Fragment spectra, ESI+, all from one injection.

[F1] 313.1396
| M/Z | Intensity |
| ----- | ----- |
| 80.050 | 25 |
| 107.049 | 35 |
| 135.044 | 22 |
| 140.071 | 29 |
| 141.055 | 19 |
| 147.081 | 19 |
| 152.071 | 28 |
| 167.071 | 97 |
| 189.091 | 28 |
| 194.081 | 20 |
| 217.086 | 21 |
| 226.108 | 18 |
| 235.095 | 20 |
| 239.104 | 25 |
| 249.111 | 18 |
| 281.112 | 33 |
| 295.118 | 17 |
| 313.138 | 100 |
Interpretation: Small ions: 167.071 C9H11O3+, 152.071 C8H10NO2+, 141.055 C7H9O3+, 140.071 C7H10NO2+, 107.049 C7H7O+, 80.050 C5H6N+. Observed at 250 s.

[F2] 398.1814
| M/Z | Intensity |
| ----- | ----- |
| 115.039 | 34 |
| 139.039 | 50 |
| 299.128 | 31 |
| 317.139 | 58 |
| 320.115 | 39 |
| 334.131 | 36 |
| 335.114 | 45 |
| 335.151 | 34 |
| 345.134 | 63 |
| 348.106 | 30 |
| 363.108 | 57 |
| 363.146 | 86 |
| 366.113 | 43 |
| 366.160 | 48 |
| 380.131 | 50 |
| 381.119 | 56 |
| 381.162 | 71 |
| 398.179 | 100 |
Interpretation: Ion formula C19H28NO8+; adduct and structure open. Observed at 252 s.

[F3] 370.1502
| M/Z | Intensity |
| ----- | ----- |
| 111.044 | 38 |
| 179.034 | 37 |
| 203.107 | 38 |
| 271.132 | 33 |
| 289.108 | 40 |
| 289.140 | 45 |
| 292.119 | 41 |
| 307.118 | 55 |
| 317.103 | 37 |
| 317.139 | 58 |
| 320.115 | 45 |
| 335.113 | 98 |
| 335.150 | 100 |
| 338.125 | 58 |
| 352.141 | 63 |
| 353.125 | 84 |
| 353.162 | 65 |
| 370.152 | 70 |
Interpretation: Ion formula C17H24NO8+; adduct and structure open. Observed at 255 s.
Annotated peaks: 370.152: C17H24NO8+ (precursor) | 338.125: C16H20NO7+ (loss of CH4O) | 335.113: C17H19O7+ (loss of H2O + NH3) | 317.103: C17H17O6+ (loss of 2 H2O + NH3) | 307.118: C16H19O6+ (loss of CH5NO2) | 292.119: C15H18NO5+ (loss of C2H6O3) | 289.108: C16H17O5+ (loss of CH7NO3) | 203.107: C13H15O2+ (loss of C4H9NO6) | 179.034: C9H7O4+ (loss of C8H17NO4) | 111.044: C6H7O2+

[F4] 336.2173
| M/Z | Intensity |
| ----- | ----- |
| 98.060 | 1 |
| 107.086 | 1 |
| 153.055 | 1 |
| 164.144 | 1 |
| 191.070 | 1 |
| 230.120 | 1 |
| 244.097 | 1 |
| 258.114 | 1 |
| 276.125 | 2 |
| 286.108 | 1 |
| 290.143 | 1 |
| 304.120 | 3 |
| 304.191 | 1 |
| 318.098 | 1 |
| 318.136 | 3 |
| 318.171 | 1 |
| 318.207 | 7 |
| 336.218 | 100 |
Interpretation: Ion C19H30NO4+, likely [M+H]+ of C19H29NO4; structure open. Observed at 256 s.
Annotated peaks: 336.218: C19H30NO4+ (precursor) | 318.207: C19H28NO3+ (loss of H2O) | 304.191: C18H26NO3+ (loss of CH4O) | 191.070: C11H11O3+ (loss of C8H19NO) | 164.144: C11H18N+ (loss of C8H12O4) | 153.055: C8H9O3+ (loss of C11H21NO) | 107.086: C8H11+ | 98.060: C5H8NO+

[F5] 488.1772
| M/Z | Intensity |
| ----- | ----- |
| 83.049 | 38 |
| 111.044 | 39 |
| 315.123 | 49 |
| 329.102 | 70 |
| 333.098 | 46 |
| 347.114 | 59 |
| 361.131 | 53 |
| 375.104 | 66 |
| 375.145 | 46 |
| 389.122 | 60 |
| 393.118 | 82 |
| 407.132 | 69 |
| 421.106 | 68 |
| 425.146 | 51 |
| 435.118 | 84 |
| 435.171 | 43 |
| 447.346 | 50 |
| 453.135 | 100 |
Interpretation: Best ion formula, uncertain: C21H30NO12+. Observed at 257 s.
Annotated peaks: 393.118: C19H21O9+ (loss of C2H9NO3) | 375.145: C20H23O7+ (loss of CH7NO5) | 347.114: C18H19O7+ (loss of C3H11NO5) | 329.102: C18H17O6+ (loss of C3H13NO6) | 315.123: C18H19O5+ (loss of C3H11NO7) | 111.044: C6H7O2+ | 83.049: C5H7O+

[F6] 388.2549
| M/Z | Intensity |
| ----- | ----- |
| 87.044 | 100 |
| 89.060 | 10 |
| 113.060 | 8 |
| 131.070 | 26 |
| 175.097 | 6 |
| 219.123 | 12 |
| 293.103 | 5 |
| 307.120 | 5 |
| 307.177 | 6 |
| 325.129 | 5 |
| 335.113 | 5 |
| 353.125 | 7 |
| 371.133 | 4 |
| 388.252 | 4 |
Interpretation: Tentatively Octaethylene glycol, OCCOCCOCCOCCOCCOCCOCCOCCO (C16H34O9, [M+NH4]+). Observed at 258 s.
Annotated peaks: 388.252: C16H38NO9+ (precursor) | 175.097: C8H15O4+ | 131.070: C6H11O3+ | 113.060: C6H9O2+ | 89.060: C4H9O2+ | 87.044: C4H7O2+
Structure candidates for C16H34O9 [M+NH4]+, most likely first: Octaethylene glycol, OCCOCCOCCOCCOCCOCCOCCOCCO: 0.56 | something else: 0.44

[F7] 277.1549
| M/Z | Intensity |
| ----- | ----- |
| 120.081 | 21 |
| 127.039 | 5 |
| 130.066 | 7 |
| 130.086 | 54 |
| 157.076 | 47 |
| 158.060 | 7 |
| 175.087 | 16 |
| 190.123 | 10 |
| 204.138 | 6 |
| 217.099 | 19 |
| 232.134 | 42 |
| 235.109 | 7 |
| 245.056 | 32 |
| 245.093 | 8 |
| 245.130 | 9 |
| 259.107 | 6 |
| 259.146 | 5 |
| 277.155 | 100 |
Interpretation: Best ion formula, uncertain: C15H21N2O3+. Observed at 262 s.
Annotated peaks: 277.155: C15H21N2O3+ (precursor) | 245.130: C14H17N2O2+ (loss of CH4O) | 235.109: C12H15N2O3+ (loss of C3H6) | 232.134: C14H18NO2+ (loss of CH3NO) | 204.138: C13H18NO+ (loss of C2H3NO2) | 190.123: C12H16NO+ (loss of C3H5NO2) | 175.087: C10H11N2O+ (loss of C5H10O2) | 158.060: C10H8NO+ (loss of C5H13NO2) | 157.076: C10H9N2+ (loss of C5H12O3) | 130.086: C6H12NO2+ (loss of C9H9NO) | 130.066: C9H8N+ (loss of C6H13NO3) | 127.039: C6H7O3+ (loss of C9H14N2) | 120.081: C8H10N+ (loss of C7H11NO3)

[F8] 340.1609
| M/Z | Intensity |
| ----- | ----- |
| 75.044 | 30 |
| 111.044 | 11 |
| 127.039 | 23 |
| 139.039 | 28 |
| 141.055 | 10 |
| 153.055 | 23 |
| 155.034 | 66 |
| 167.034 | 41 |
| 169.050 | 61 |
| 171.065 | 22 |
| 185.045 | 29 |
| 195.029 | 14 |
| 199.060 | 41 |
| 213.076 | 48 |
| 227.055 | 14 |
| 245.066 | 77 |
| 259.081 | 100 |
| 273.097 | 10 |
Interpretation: Ion C13H26NO9+, likely [M+NH4]+ of C13H22O9; structure open. Observed at 265 s.
Annotated peaks: 273.097: C12H17O7+ (loss of CH9NO2) | 259.081: C11H15O7+ (loss of C2H11NO2) | 245.066: C10H13O7+ (loss of C3H13NO2) | 227.055: C10H11O6+ (loss of C3H15NO3) | 213.076: C10H13O5+ (loss of C3H13NO4) | 185.045: C8H9O5+ (loss of C5H17NO4) | 171.065: C8H11O4+ (loss of C5H15NO5) | 169.050: C8H9O4+ (loss of C5H17NO5) | 167.034: C8H7O4+ (loss of C5H19NO5) | 155.034: C7H7O4+ (loss of C6H19NO5) | 153.055: C8H9O3+ (loss of C5H17NO6) | 141.055: C7H9O3+ (loss of C6H17NO6) | 139.039: C7H7O3+ | 127.039: C6H7O3+ | 111.044: C6H7O2+ | 75.044: C3H7O2+

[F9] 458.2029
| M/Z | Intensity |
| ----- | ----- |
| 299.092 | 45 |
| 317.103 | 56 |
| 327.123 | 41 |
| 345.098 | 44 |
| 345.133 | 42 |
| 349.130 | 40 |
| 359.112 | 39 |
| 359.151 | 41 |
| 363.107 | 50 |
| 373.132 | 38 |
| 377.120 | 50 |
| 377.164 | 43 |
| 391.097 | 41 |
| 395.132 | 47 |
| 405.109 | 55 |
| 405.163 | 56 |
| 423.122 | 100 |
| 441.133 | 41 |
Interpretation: Best ion formula, uncertain: C21H32NO10+. Observed at 268 s.

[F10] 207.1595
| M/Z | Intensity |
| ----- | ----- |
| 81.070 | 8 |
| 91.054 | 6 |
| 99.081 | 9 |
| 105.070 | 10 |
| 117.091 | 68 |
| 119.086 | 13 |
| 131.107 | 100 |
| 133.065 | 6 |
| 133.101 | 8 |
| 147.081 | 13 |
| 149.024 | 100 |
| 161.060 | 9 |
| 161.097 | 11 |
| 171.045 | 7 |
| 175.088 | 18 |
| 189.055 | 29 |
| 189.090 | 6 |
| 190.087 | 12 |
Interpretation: Ion C10H23O4+, likely [M+H]+ of C10H22O4; structure open. Likely class: Organooxygen compounds. Observed at 268 s.
Annotated peaks: 131.107: C7H15O2+ (loss of C3H8O2) | 119.086: C9H11+ (loss of CH12O4) | 117.091: C6H13O2+ (loss of C4H10O2) | 105.070: C8H9+ (loss of C2H14O4) | 99.081: C6H11O+ (loss of C4H12O3) | 91.054: C7H7+ (loss of C3H16O4) | 81.070: C6H9+ (loss of C4H14O4)

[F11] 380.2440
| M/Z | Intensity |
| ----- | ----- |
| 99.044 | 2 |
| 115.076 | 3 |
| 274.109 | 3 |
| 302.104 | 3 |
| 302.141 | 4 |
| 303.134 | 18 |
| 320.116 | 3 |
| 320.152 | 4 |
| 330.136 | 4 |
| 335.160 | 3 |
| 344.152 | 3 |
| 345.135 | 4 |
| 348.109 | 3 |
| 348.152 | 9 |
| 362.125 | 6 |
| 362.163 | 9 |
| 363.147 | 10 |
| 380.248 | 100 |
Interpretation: Small ions: 115.076 C6H11O2+, 99.044 C5H7O2+. Observed at 270 s.

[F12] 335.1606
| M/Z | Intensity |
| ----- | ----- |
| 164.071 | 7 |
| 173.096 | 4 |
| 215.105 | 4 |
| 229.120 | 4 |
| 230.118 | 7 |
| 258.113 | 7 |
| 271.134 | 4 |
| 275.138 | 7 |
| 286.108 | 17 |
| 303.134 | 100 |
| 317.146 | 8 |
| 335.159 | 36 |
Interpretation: Likely calcium adduct ion: CaC17H29NOS+. Observed at 270 s.

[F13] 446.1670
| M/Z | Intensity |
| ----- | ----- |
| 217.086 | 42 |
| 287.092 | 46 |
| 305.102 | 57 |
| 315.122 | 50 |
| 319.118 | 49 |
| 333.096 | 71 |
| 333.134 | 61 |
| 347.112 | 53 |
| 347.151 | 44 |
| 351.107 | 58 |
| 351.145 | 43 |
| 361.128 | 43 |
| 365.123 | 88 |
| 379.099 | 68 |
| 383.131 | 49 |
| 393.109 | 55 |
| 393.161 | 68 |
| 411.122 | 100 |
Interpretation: Best ion formula, uncertain: C19H28NO11+. Observed at 271 s.
Annotated peaks: 365.123: C18H21O8+ (loss of CH7NO3) | 351.145: C18H23O7+ (loss of CH5NO4) | 351.107: C17H19O8+ (loss of C2H9NO3) | 347.112: C18H19O7+ (loss of CH9NO4) | 333.134: C18H21O6+ (loss of CH7NO5) | 333.096: C17H17O7+ (loss of C2H11NO4) | 319.118: C17H19O6+ (loss of C2H9NO5) | 315.122: C18H19O5+ (loss of CH9NO6) | 305.102: C16H17O6+ (loss of C3H11NO5) | 287.092: C16H15O5+ (loss of C3H13NO6) | 217.086: C13H13O3+

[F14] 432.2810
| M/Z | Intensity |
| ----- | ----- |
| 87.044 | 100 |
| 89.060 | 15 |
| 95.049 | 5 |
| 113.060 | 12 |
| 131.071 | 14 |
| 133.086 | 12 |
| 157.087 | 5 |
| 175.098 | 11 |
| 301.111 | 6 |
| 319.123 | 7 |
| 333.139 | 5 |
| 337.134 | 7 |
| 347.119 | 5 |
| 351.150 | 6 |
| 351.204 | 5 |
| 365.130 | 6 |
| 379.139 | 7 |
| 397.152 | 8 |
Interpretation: [M+NH4]+ of C18H38O10; probably Nonaethylene glycol, OCCOCCOCCOCCOCCOCCOCCOCCOCCO or a near isomer. Observed at 273 s.
Annotated peaks: 133.086: C6H13O3+ | 131.071: C6H11O3+ | 113.060: C6H9O2+ | 95.049: C6H7O+ | 89.060: C4H9O2+ | 87.044: C4H7O2+
Structure candidates for C18H38O10 [M+NH4]+, most likely first: Nonaethylene glycol, OCCOCCOCCOCCOCCOCCOCCOCCOCCO: 0.37 | something else: 0.63

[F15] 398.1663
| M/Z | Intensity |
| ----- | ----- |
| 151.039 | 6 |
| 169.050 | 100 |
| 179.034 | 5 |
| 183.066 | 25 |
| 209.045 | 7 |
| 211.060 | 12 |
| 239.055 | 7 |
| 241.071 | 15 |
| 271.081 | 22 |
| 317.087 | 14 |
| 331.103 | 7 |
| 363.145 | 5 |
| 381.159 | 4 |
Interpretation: Ion C15H28NO11+, likely [M+NH4]+ of C15H24O11; structure open. Observed at 273 s.
Annotated peaks: 331.103: C14H19O9+ (loss of CH9NO2) | 317.087: C13H17O9+ (loss of C2H11NO2) | 271.081: C12H15O7+ (loss of C3H13NO4) | 211.060: C10H11O5+ (loss of C5H17NO6) | 209.045: C10H9O5+ (loss of C5H19NO6) | 183.066: C9H11O4+ | 179.034: C9H7O4+ | 169.050: C8H9O4+ | 151.039: C8H7O3+

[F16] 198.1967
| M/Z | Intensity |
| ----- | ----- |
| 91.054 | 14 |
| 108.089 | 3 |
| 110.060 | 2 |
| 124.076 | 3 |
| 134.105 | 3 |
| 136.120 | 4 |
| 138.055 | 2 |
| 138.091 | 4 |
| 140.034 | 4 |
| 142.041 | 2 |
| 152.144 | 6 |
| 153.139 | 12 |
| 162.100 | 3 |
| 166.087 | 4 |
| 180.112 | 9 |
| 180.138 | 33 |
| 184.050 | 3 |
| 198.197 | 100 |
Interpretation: Losses from the precursor: C2H7N to 153.139. Small ions: 153.139 C9H17N2+, 152.144 C10H18N+. Observed at 273 s.

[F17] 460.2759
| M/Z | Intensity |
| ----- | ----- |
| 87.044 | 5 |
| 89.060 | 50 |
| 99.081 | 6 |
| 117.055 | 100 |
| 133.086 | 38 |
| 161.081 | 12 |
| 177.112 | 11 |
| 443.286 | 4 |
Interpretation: [M+NH4]+ of C19H38O11, probably COC(=O)COCCOCCOCCOCCOCCOCCOCCOCCO. Observed at 275 s.
Annotated peaks: 177.112: C8H17O4+ (piece *CCOCCOCCOCCO) | 161.081: C7H13O4+ | 133.086: C6H13O3+ (piece *CCOCCOCCO) | 117.055: C5H9O3+ | 99.081: C6H11O+ | 89.060: C4H9O2+ (piece *CCOCCO) | 87.044: C4H7O2+
Structure candidates for C19H38O11 [M+NH4]+, most likely first: COC(=O)COCCOCCOCCOCCOCCOCCOCCOCCO: 0.72 | O=C(O)CCOCCOCCOCCOCCOCCOCCOCCOCCO: 0.05 | something else: 0.23

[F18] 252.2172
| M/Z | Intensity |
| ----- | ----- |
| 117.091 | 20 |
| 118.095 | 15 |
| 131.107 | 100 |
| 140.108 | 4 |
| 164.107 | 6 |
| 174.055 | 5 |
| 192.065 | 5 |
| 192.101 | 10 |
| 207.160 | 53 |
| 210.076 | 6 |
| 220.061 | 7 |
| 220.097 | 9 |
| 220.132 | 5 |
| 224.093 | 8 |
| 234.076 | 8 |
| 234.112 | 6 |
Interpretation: Ion C12H30NO4+, likely [M+NH4]+ of C12H26O4; structure open. Likely class: Organooxygen compounds. Observed at 276 s.
Annotated peaks: 207.160: C10H23O4+ (loss of C2H7N) | 131.107: C7H15O2+ (loss of C5H15NO2) | 117.091: C6H13O2+ (loss of C6H17NO2)

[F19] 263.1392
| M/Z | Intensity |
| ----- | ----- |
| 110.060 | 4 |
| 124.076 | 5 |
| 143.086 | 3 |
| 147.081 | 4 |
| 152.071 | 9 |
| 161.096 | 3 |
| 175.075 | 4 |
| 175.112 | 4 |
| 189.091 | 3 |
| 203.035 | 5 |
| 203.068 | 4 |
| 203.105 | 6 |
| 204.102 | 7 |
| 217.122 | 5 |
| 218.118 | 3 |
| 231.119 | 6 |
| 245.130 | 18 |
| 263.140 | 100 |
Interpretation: Best ion formula, uncertain: C14H19N2O3+. This spectrum alone may not be enough to confirm it. Observed at 276 s.
Annotated peaks: 263.140: C14H19N2O3+ (precursor) | 218.118: C13H16NO2+ (loss of CH3NO) | 204.102: C12H14NO2+ (loss of C2H5NO) | 189.091: C12H13O2+ (loss of C2H6N2O) | 175.112: C12H15O+ (loss of C2H4N2O2) | 175.075: C11H11O2+ (loss of C3H8N2O) | 161.096: C11H13O+ (loss of C3H6N2O2) | 152.071: C8H10NO2+ (loss of C6H9NO) | 147.081: C10H11O+ (loss of C4H8N2O2) | 143.086: C11H11+ (loss of C3H8N2O3) | 124.076: C7H10NO+ (loss of C7H9NO2) | 110.060: C6H8NO+ (loss of C8H11NO2)

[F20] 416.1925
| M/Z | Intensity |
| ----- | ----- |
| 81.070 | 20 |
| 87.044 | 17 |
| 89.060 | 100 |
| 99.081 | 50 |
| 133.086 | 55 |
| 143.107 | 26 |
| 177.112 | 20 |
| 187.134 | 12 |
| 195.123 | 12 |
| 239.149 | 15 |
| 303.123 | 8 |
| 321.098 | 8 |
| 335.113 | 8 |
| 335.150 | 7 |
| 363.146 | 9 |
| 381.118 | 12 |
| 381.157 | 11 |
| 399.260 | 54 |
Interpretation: Ion C19H30NO9+, likely [M+NH4]+ of C19H26O9; structure open. Observed at 278 s.
Annotated peaks: 335.150: C18H23O6+ (loss of CH7NO3) | 335.113: C17H19O7+ (loss of C2H11NO2) | 321.098: C16H17O7+ (loss of C3H13NO2) | 303.123: C17H19O5+ (loss of C2H11NO4) | 239.149: C10H23O6+ (loss of C9H7NO3) | 195.123: C8H19O5+ | 187.134: C10H19O3+ | 177.112: C8H17O4+ | 143.107: C8H15O2+ | 133.086: C6H13O3+ | 99.081: C6H11O+ | 89.060: C4H9O2+ | 87.044: C4H7O2+ | 81.070: C6H9+

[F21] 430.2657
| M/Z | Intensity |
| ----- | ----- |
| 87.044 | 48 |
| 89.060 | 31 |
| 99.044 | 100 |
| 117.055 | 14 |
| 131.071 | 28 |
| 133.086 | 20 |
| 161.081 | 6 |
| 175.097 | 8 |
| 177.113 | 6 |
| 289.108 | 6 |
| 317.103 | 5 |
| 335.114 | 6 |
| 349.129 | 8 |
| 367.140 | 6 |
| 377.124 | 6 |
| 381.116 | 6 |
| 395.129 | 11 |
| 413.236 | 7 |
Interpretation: Tentatively COC(=O)CCOCCOCCOCCOCCOCCOCCOCCO or a related isomer (C18H36O10, [M+NH4]+). Observed at 281 s.
Annotated peaks: 177.113: C8H17O4+ | 175.097: C8H15O4+ | 161.081: C7H13O4+ | 133.086: C6H13O3+ | 131.071: C6H11O3+ | 117.055: C5H9O3+ | 99.044: C5H7O2+ | 89.060: C4H9O2+ | 87.044: C4H7O2+
Structure candidates for C18H36O10 [M+NH4]+, most likely first: COC(=O)CCOCCOCCOCCOCCOCCOCCOCCO: 0.27 | something else: 0.73

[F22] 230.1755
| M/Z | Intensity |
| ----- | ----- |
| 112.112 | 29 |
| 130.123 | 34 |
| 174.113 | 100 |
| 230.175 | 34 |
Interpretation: [M+H]+ of C12H23NO3, probably Icaridin, CCC(C)OC(=O)N1CCCCC1CCO. Observed at 283 s.
Annotated peaks: 230.175: C12H24NO3+ (precursor) | 174.113: C8H16NO3+ (piece *OC(=O)N1CCCCC1CCO) | 130.123: C7H16NO+ (piece *N1CCCCC1CCO) | 112.112: C7H14N+ (loss of C5H10O3)
Structure candidates for C12H23NO3 [M+H]+, most likely first: Icaridin, CCC(C)OC(=O)N1CCCCC1CCO: 0.81 | something else: 0.19

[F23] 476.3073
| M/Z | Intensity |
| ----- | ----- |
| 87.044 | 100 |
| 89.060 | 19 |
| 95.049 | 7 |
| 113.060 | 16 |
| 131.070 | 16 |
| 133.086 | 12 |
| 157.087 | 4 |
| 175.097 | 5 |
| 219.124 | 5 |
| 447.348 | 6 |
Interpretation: [M+NH4]+ of C20H42O11, probably decaethylene glycol, OCCOCCOCCOCCOCCOCCOCCOCCOCCOCCO. Likely class: Organooxygen compounds. Observed at 285 s.
Annotated peaks: 219.124: C10H19O5+ | 175.097: C8H15O4+ | 157.087: C8H13O3+ | 133.086: C6H13O3+ (piece *CCOCCOCCO) | 131.070: C6H11O3+ | 113.060: C6H9O2+ | 95.049: C6H7O+ | 89.060: C4H9O2+ (piece *CCOCCO) | 87.044: C4H7O2+
Structure candidates for C20H42O11 [M+NH4]+, most likely first: decaethylene glycol, OCCOCCOCCOCCOCCOCCOCCOCCOCCOCCO: 0.71 | COC(COCCOCCOCCOCCOCCOCCOCCOCCO)OC: 0.03 | something else: 0.26

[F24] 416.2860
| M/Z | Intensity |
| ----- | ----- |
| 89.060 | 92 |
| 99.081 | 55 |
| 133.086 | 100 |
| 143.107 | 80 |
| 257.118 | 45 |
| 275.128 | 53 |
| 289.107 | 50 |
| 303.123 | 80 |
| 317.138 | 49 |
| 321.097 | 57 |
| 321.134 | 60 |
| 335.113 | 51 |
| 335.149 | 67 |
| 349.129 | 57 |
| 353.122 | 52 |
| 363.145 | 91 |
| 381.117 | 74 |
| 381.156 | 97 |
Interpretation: Ion formula C18H42NO9+; adduct and structure open. This scan alone may not settle the call. Much of the strong signal is not assigned to this ion. Observed at 285 s.

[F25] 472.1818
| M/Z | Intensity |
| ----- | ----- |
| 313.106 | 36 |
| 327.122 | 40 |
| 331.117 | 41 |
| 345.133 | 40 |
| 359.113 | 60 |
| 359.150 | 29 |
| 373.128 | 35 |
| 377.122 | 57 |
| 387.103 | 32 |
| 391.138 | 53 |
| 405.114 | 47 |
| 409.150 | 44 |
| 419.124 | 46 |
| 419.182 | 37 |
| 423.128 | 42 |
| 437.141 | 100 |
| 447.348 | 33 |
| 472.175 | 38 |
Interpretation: Ion formula C21H30NO11+; adduct and structure open. Observed at 286 s.
Annotated peaks: 423.128: C20H23O10+ (loss of CH7NO) | 409.150: C20H25O9+ (loss of CH5NO2) | 391.138: C20H23O8+ (loss of CH7NO3) | 373.128: C20H21O7+ (loss of CH9NO4) | 359.150: C20H23O6+ (loss of CH7NO5) | 359.113: C19H19O7+ (loss of C2H11NO4) | 345.133: C19H21O6+ (loss of C2H9NO5) | 331.117: C18H19O6+ (loss of C3H11NO5) | 327.122: C19H19O5+ (loss of C2H11NO6) | 313.106: C18H17O5+ (loss of C3H13NO6)

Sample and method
Source given for the study: Coral reef
Preparation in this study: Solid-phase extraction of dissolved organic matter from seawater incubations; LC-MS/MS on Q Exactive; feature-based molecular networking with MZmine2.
Run details: material: seawater exudate (dissolved organic matter); setting: coral reef, Mo'orea (mesocosm incubation)
Study: IIN - Coral Reef Metabolites Moorea
Keywords: GNPS, iin, coral reef, Moorea
